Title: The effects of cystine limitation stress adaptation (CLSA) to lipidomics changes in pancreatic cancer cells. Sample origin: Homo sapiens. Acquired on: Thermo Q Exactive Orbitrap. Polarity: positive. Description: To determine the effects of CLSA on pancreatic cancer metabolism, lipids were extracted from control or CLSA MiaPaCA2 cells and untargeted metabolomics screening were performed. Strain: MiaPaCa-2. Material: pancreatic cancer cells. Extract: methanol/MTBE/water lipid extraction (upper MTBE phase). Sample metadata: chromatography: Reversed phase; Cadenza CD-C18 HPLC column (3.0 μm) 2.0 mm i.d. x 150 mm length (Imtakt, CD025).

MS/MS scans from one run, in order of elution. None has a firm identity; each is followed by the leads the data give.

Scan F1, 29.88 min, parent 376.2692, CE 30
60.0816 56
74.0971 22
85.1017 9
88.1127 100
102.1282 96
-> Tentative composition C19H38NO6+.
Peak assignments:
85.1017 = C6H13+

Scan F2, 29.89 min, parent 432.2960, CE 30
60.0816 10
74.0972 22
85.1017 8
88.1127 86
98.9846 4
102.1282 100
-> Tentative composition C22H42NO7+.
Peak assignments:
85.1017 = C6H13+

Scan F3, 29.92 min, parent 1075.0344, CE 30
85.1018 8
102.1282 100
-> Tentative composition C69H136NO6+. This scan alone may not settle the call.
Peak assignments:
85.1018 = C6H13+

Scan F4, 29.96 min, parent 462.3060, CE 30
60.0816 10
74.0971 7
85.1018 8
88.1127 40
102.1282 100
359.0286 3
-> Low-mass fragments fit 102.1282 C6H16N+, 88.1127 C5H14N+, 85.1018 C6H13+, 74.0971 C4H12N+. Formula candidates: C23H44NO8+, score 0.77. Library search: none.

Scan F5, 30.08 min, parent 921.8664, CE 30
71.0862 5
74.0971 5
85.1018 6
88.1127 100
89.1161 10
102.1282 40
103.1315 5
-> Tentative composition C58H114NO6+. What was isolated is the M+1 isotope of that ion.

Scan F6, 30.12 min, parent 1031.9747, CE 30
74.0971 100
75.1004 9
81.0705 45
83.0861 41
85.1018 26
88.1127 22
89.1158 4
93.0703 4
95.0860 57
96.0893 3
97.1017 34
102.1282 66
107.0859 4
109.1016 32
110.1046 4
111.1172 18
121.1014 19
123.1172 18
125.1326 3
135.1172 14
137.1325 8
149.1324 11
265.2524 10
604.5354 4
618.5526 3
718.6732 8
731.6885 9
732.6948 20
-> Tentative composition C65H127N2O6+. Another ion of the same compound would help confirm this.
Peak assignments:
718.6732 = C46H88NO4+
265.2524 = C18H33O+
149.1324 = C11H17+
137.1325 = C10H17+
135.1172 = C10H15+
123.1172 = C9H15+
121.1014 = C9H13+
111.1172 = C8H15+
109.1016 = C8H13+
107.0859 = C8H11+
102.1282 = C6H16N+
97.1017 = C7H13+
95.0860 = C7H11+
93.0703 = C7H9+
88.1127 = C5H14N+
85.1018 = C6H13+
83.0861 = C6H11+
81.0705 = C6H9+
74.0971 = C4H12N+

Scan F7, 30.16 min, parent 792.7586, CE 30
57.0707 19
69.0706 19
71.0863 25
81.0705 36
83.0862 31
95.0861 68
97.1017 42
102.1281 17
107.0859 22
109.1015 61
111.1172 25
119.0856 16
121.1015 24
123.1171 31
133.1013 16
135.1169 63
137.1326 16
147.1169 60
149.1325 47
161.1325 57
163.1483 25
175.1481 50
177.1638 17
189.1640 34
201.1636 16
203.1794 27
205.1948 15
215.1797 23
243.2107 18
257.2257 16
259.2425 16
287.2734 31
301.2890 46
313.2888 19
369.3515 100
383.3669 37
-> Tentative composition C54H98NO2+.
Peak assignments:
383.3669 = C28H47+
369.3515 = C27H45+
313.2888 = C23H37+
301.2890 = C22H37+
287.2734 = C21H35+
259.2425 = C19H31+
257.2257 = C19H29+
243.2107 = C18H27+
215.1797 = C16H23+
205.1948 = C15H25+
203.1794 = C15H23+
201.1636 = C15H21+
189.1640 = C14H21+
177.1638 = C13H21+
175.1481 = C13H19+
163.1483 = C12H19+
161.1325 = C12H17+
149.1325 = C11H17+
147.1169 = C11H15+
137.1326 = C10H17+
135.1169 = C10H15+
133.1013 = C10H13+
123.1171 = C9H15+
121.1015 = C9H13+
119.0856 = C9H11+
111.1172 = C8H15+
109.1015 = C8H13+
107.0859 = C8H11+
97.1017 = C7H13+
95.0861 = C7H11+
83.0862 = C6H11+
81.0705 = C6H9+
71.0863 = C5H11+
69.0706 = C5H9+
57.0707 = C4H9+

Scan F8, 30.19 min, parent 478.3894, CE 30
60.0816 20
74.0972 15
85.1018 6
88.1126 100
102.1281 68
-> Tentative composition C29H52NO4+. Likely class: Steroids and steroid derivatives. The spectrum may be mixed.
Peak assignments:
85.1018 = C6H13+

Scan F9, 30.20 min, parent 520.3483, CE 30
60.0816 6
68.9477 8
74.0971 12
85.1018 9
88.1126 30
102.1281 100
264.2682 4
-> Low-mass fragments fit 102.1281 C6H16N+, 88.1126 C5H14N+, 85.1018 C6H13+, 74.0971 C4H12N+, 60.0816 C3H10N+. Formula candidates: C26H50NO9+, score 0.86. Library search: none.

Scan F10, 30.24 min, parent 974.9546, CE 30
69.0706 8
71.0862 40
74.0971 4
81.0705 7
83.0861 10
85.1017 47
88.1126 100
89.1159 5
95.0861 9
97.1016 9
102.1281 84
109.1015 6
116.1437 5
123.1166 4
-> Low-mass fragments fit 109.1015 C8H13+, 102.1281 C6H16N+, 97.1016 C7H13+, 95.0861 C7H11+, 88.1126 C5H14N+, 85.1017 C6H13+, 83.0861 C6H11+, 81.0705 C6H9+, 71.0862 C5H11+, 69.0706 C5H9+. No confident formula. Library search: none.

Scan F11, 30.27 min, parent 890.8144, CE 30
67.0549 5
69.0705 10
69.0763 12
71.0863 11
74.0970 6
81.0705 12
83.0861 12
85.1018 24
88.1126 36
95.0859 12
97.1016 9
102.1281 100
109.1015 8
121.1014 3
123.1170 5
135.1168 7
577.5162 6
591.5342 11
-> Tentative composition C56H108NO6+. Likely class: Glycerolipids.
Peak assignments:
591.5342 = C38H71O4+
135.1168 = C10H15+
123.1170 = C9H15+
109.1015 = C8H13+
97.1016 = C7H13+
95.0859 = C7H11+
85.1018 = C6H13+
83.0861 = C6H11+
81.0705 = C6H9+
71.0863 = C5H11+
69.0705 = C5H9+
67.0549 = C5H7+

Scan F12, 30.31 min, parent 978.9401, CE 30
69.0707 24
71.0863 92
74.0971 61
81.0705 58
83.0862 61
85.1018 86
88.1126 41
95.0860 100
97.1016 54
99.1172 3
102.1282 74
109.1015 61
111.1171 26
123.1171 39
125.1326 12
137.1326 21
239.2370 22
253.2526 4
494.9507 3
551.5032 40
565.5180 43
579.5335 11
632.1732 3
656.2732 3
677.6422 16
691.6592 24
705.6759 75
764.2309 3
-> The ion is C62H124NO6+. Likely class: Glycerolipids. This scan alone may not settle the call.
Peak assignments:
705.6759 = C46H89O4+
691.6592 = C45H87O4+
677.6422 = C44H85O4+
579.5335 = C37H71O4+
565.5180 = C36H69O4+
551.5032 = C35H67O4+
239.2370 = C16H31O+
137.1326 = C10H17+
125.1326 = C9H17+
123.1171 = C9H15+
111.1171 = C8H15+
109.1015 = C8H13+
97.1016 = C7H13+
95.0860 = C7H11+
85.1018 = C6H13+
83.0862 = C6H11+
81.0705 = C6H9+
71.0863 = C5H11+
69.0707 = C5H9+

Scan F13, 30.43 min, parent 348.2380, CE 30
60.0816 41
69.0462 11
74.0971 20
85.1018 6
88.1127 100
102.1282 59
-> Tentative composition C17H34NO6+.
Peak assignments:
85.1018 = C6H13+

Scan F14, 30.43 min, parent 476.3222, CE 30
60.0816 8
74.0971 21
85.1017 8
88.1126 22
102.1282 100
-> Formula candidates: C24H46NO8+, score 0.81. Assuming C24H46NO8+: fragment formulas: 102.1282 C6H16N+, 88.1126 C5H14N+, 85.1017 C6H13+, 74.0971 C4H12N+, 60.0816 C3H10N+. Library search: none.

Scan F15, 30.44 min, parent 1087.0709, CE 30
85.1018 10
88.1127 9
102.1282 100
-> Low-mass fragments fit 102.1282 C6H16N+, 88.1127 C5H14N+, 85.1018 C6H13+. No confident formula. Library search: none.

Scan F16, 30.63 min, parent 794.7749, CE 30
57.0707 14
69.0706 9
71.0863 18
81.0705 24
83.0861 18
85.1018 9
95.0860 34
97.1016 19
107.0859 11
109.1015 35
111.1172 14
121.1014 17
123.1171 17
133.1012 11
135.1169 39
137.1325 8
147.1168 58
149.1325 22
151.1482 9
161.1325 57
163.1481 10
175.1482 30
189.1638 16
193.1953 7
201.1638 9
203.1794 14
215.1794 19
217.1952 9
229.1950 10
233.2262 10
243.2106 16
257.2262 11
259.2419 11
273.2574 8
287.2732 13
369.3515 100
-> Tentative composition C54H100NO2+.
Peak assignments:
369.3515 = C27H45+
287.2732 = C21H35+
273.2574 = C20H33+
259.2419 = C19H31+
257.2262 = C19H29+
243.2106 = C18H27+
233.2262 = C17H29+
229.1950 = C17H25+
217.1952 = C16H25+
215.1794 = C16H23+
203.1794 = C15H23+
201.1638 = C15H21+
193.1953 = C14H25+
189.1638 = C14H21+
175.1482 = C13H19+
163.1481 = C12H19+
161.1325 = C12H17+
151.1482 = C11H19+
149.1325 = C11H17+
147.1168 = C11H15+
137.1325 = C10H17+
135.1169 = C10H15+
133.1012 = C10H13+
123.1171 = C9H15+
121.1014 = C9H13+
111.1172 = C8H15+
109.1015 = C8H13+
107.0859 = C8H11+
97.1016 = C7H13+
95.0860 = C7H11+
85.1018 = C6H13+
83.0861 = C6H11+
81.0705 = C6H9+
71.0863 = C5H11+
69.0706 = C5H9+
57.0707 = C4H9+
